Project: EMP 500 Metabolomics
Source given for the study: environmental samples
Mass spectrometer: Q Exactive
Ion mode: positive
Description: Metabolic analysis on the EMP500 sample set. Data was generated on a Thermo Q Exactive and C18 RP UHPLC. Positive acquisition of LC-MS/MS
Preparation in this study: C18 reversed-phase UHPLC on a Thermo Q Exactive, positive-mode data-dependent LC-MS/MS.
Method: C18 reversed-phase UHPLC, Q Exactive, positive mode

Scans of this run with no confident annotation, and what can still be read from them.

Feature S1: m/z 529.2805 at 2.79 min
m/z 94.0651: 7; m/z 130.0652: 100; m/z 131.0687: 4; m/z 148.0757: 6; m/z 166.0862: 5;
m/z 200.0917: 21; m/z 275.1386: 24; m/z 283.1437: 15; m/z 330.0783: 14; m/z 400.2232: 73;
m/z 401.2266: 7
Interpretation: Fragments with one fitting formula: 130.0652 C9H8N+, 94.0651 C6H8N+. Commonly read as 130.0652 (indole methylene), though other structures fit. No formula scored well. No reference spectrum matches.

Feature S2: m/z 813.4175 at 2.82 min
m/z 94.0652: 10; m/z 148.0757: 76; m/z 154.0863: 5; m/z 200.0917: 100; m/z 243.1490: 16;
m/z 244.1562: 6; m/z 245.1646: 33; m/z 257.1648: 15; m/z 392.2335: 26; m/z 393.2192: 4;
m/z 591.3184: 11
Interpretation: Fragments with one fitting formula: 154.0863 C8H12NO2+, 94.0652 C6H8N+. No formula scored well. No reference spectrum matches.

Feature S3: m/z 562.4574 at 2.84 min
m/z 72.0810: 4 [C4H10N+]; m/z 89.0595: 3; m/z 94.0651: 9 [C6H8N+]; m/z 98.9842: 4; m/z 100.0757: 16 [C5H10NO+];
m/z 112.0757: 8 [C6H10NO+]; m/z 114.0914: 6 [C6H12NO+]; m/z 120.0808: 3 [C8H10N+]; m/z 126.0909: 3 [C7H12NO+]; m/z 136.0757: 3 [C8H10NO+];
m/z 148.0760: 4 [C9H10NO+]; m/z 171.1493: 4 [C9H19N2O+]; m/z 173.0212: 3; m/z 180.1020: 8 [C10H14NO2+]; m/z 200.0917: 19 [C9H14NO4+];
m/z 271.1439: 3 [C16H19N2O2+]; m/z 414.3369: 33 [C27H44NO2+ loss of C6H16N2O2]; m/z 432.3471: 9 [C27H46NO3+ loss of C6H14N2O]; m/z 438.2010: 6; m/z 544.4467: 20 [C33H58N3O3+ loss of H2O];
m/z 545.4526: 4; m/z 562.4582: 100 [C33H60N3O4+ precursor]
Interpretation: Tentative composition C33H60N3O4+. Estimated probability 0.80.
Possible structures for C33H59N3O4 [M+H]+ (probability): CC(=O)NCCCCNCCCNC(=O)CCC(C)C1CCC2C3CCC4CC(O)CCC4(C)C3CC(O)C12C (0.08) | CC(=O)NCCCCNCCCNC(=O)CCC(C)C1CCC2C3CC(O)C4CC(O)CCC4(C)C3CCC12C (0.03) | none of these (0.89)

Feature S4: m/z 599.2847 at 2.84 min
m/z 94.0651: 33 [C6H8N+]; m/z 124.0757: 10 [C7H10NO+]; m/z 130.0652: 32 [C9H8N+]; m/z 136.0755: 8 [C8H10NO+]; m/z 148.0758: 13 [C9H10NO+];
m/z 154.0862: 13 [C8H12NO2+]; m/z 166.0866: 6 [C9H12NO2+]; m/z 198.0766: 6; m/z 200.0918: 100 [C9H14NO4+]; m/z 201.0955: 7;
m/z 235.1230: 26; m/z 239.1544: 8; m/z 243.1493: 7 [C15H19N2O+]; m/z 247.1231: 9; m/z 249.1385: 32;
m/z 253.1335: 8; m/z 255.1490: 12; m/z 345.1452: 20; m/z 372.2072: 7; m/z 382.1919: 13;
m/z 400.2021: 63; m/z 401.2055: 7
Interpretation: Tentative composition C26H43N6O8S+. The call may need more than this one scan. Estimated probability 0.52.

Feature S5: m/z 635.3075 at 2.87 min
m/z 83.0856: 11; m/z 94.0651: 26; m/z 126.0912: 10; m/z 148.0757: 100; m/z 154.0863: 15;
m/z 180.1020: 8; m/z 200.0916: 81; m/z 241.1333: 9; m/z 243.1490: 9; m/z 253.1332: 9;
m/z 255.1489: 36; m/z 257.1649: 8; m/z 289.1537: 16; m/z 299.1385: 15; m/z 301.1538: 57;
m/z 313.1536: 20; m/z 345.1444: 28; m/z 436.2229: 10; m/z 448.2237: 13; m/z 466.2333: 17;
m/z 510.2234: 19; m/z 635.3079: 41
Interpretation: Fragments with one fitting formula: 154.0863 C8H12NO2+, 94.0651 C6H8N+, 83.0856 C6H11+. No formula scored well. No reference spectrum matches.

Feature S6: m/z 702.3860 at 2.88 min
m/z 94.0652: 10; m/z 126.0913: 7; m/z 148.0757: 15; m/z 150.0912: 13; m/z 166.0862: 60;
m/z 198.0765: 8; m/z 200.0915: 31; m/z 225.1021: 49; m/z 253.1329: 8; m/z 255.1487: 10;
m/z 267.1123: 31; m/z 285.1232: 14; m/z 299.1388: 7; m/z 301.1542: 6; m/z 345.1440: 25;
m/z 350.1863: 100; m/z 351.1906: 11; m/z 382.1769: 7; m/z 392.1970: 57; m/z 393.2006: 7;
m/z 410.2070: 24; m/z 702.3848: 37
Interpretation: Fragments with one fitting formula: 126.0913 C7H12NO+, 94.0652 C6H8N+. No formula scored well. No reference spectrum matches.

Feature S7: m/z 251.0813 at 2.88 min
m/z 57.0704: 2; m/z 72.0810: 6; m/z 73.0286: 5 [C3H5O2+ loss of C12H6N2]; m/z 81.0699: 4; m/z 91.0541: 2 [C7H7+ loss of C8H4N2O2];
m/z 93.0699: 4; m/z 95.0855: 2; m/z 105.0700: 5; m/z 109.1015: 3; m/z 118.0859: 2;
m/z 120.0809: 16; m/z 121.1010: 2; m/z 134.0964: 19; m/z 166.0862: 7; m/z 223.0867: 43 [C14H11N2O+ loss of CO];
m/z 224.0903: 2; m/z 233.0708: 3 [C15H9N2O+ loss of H2O]; m/z 234.0785: 20 [C15H10N2O+•]; m/z 251.0814: 100 [C15H11N2O2+ precursor]
Interpretation: C15H11N2O2+; most likely C15H10N2O2 as [M+H]+. No structure assigned. Estimated probability 0.83.
Possible structures for C15H10N2O2 [M+H]+ (probability): 5-hydroxy-10H-indolo[3,2-b]quinolin-11-one, O=c1c2ccccc2n(O)c2c1[nH]c1ccccc12 (0.45) | 12-hydroxy-12H-indolo[2,1-b]quinazolin-6-one, O=C1C2=Nc3ccccc3C(O)N2c2ccccc21 (0.06) | 10-hydroxy-5H-indolo[3,2-b]quinolin-11-one, O=c1c2ccccc2[nH]c2c3ccccc3n(O)c12 (0.06) | 10-hydroxy-5-oxidoindolo[3,2-b]quinolin-5-ium, [O-][n+]1c2ccccc2cc2c1c1ccccc1n2O (0.06) | none of these (0.37)

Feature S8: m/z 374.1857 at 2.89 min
m/z 130.0651: 15 [C9H8N+]; m/z 172.0427: 15; m/z 173.0711: 8 [C10H9N2O+]; m/z 208.0632: 29 [C13H8N2O+•]; m/z 229.1335: 30 [C14H17N2O+ loss of C9H7NO];
m/z 251.1177: 9 [C16H15N2O+ loss of C7H9NO]; m/z 257.1283: 69 [C15H17N2O2+ loss of C8H7N]; m/z 300.1247: 18 [C20H16N2O+•]; m/z 301.1324: 15 [C20H17N2O+ loss of C3H7NO]; m/z 302.1406: 8;
m/z 313.0970: 27; m/z 314.1431: 8; m/z 328.1201: 38 [C21H16N2O2+•]; m/z 329.1268: 11 [C21H17N2O2+ loss of C2H7N]; m/z 329.1646: 31 [C22H21N2O+ loss of CH3NO];
m/z 331.1802: 31 [C22H23N2O+ loss of HNCO]; m/z 345.1471: 11 [C21H19N3O2+•]; m/z 355.2635: 10; m/z 356.1765: 12 [C23H22N3O+ loss of H2O]; m/z 357.1599: 100 [C23H21N2O2+ loss of NH3];
m/z 358.1626: 11; m/z 374.1862: 45 [C23H24N3O2+ precursor]
Interpretation: C23H24N3O2+; most likely C23H23N3O2 as [M+H]+. No structure assigned. Estimated probability 0.82.
